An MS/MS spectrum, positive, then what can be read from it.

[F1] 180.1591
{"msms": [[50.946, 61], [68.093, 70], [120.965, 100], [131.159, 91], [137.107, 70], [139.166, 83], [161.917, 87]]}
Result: Likely inorganic or metal-containing ion. A better scan would help confirm this. Retention 23.2 min.

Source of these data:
Source: Mus musculus
Instrument: Thermo Exactive Plus Orbitrap
Material: bone marrow-derived macrophages
Method: HILIC, positive mode
Treatment: LPS
Genotype: wild type
Time: 9 h
This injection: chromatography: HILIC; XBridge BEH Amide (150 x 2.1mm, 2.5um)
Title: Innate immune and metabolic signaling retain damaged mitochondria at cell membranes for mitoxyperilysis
